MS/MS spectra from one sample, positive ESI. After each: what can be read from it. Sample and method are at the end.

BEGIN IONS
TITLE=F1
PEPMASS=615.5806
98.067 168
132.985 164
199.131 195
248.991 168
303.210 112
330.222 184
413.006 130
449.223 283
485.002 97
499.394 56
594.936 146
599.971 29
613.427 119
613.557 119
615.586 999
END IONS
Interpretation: The ion is C38H76N2NaO2+. This ion alone may not settle the call. Retention 574 s.

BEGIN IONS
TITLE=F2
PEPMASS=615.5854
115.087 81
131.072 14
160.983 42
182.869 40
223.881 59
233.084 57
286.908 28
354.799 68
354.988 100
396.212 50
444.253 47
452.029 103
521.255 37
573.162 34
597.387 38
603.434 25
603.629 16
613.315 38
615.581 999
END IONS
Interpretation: The ion is C38H76N2NaO2+. This ion alone may not settle the call. Retention 568 s.

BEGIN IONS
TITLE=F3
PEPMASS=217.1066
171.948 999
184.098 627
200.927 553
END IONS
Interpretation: Reads as inorganic or metal-containing ion. A better scan would help confirm this. Retention 557 s.

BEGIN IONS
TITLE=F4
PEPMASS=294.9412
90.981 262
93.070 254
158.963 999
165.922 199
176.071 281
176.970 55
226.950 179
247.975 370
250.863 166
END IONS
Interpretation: Probably not a sample metabolite as such: salt cluster ion, C4H4O8Na5+. A better scan would help confirm this. Retention 589 s.

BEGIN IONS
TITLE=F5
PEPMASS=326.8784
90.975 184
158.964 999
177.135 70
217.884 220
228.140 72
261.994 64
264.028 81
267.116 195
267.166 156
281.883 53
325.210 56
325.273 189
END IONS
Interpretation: Probably not a sample metabolite as such: salt cluster ion, C2H6O6Cl2Na4K+. A better scan would help confirm this. Retention 580 s.

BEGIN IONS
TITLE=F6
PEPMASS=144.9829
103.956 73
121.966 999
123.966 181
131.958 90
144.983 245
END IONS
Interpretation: Ion formula probably C5H2N2NaS+. A better scan would help confirm this. Much of the strong signal is not assigned to this ion. Retention 590 s.

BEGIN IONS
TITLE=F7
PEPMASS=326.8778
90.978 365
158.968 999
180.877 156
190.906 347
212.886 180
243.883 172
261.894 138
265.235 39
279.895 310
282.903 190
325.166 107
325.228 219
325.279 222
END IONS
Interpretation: Reads as inorganic or metal-containing ion. A better scan would help confirm this. Retention 567 s.

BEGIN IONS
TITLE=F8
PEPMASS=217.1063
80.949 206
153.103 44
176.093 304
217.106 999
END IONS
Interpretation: Reads as inorganic or metal-containing ion. A better scan would help confirm this. Retention 554 s.

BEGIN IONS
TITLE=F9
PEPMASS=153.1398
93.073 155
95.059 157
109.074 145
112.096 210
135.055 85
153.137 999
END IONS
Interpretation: Ion formula probably C9H17N2+. A better scan would help confirm this. Retention 596 s.

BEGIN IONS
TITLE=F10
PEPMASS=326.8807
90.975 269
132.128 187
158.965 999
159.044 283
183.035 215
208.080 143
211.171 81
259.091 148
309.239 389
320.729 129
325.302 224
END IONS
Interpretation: Reads as inorganic or metal-containing ion. A better scan would help confirm this. Retention 584 s.

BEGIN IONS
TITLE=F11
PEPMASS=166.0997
124.088 319 C6H10N3+
129.971 82
166.099 999 precursor
END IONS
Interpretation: C8H12N3O+; most likely C8H11N3O as [M+H]+. No structure assigned. A better scan would help confirm this. Retention 551 s.

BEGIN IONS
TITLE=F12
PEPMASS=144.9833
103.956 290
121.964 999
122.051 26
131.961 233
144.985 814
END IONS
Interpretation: Ion formula probably C5H2N2NaS+. A better scan would help confirm this. Much of the strong signal is not assigned to this ion. Retention 555 s.

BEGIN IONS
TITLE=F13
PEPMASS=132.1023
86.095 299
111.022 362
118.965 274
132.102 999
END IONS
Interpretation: C6H14NO2+; most likely C6H13NO2 as [M+H]+. No structure assigned. Retention 565 s.

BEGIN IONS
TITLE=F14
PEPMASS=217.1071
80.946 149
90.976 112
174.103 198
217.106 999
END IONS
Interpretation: Reads as inorganic or metal-containing ion. A better scan would help confirm this. Retention 551 s.

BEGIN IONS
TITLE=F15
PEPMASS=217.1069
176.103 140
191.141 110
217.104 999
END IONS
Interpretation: Reads as inorganic or metal-containing ion. A better scan would help confirm this. Retention 556 s.

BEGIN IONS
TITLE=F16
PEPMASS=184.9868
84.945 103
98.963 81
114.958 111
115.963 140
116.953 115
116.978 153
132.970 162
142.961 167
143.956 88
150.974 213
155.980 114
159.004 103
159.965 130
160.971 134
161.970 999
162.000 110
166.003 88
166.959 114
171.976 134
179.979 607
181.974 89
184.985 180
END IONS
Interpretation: Reads as inorganic or metal-containing ion. A better scan would help confirm this. Retention 600 s.

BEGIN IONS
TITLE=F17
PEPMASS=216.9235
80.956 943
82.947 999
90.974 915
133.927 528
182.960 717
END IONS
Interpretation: Probably not a sample metabolite as such: salt cluster ion, C2O2ClF3Na3+. A better scan would help confirm this. Retention 590 s.

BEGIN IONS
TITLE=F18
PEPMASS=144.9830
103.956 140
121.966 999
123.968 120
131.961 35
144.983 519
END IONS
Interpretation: Ion formula probably C5H2N2NaS+. A better scan would help confirm this. Much of the strong signal is not assigned to this ion. Retention 593 s.

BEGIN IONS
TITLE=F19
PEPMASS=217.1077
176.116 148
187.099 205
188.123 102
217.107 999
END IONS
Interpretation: Reads as inorganic or metal-containing ion. A better scan would help confirm this. Retention 550 s.

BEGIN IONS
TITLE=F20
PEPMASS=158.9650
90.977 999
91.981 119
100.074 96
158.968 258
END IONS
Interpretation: Probably not a sample metabolite as such: salt cluster ion, C2H2O4Na3+. A better scan would help confirm this. Retention 595 s.

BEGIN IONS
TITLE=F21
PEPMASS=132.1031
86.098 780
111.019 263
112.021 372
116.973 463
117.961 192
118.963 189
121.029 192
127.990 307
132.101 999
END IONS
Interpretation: Ion formula probably C6H14NO2+. Retention 547 s.

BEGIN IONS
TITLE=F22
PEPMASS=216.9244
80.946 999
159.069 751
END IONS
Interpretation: Probably not a sample metabolite as such: salt cluster ion, C2H2O4ClNa4+. A better scan would help confirm this. Retention 592 s.

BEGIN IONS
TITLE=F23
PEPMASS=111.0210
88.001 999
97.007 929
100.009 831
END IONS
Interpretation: Ion formula probably C2H8O3P+. A better scan would help confirm this. Retention 553 s.

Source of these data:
Organism: Homo sapiens
Mass spectrometer: maXis
Preparation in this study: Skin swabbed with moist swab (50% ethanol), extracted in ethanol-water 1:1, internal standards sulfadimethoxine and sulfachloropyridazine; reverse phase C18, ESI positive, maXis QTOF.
Sample metadata: extract: ethanol-water 1:1; method: C18 reverse phase, ESI positive, maXis; material: facial skin swab; clinical group: healthy
Data set: Shiseido skin samples
Keywords: skin, beauty products
Repository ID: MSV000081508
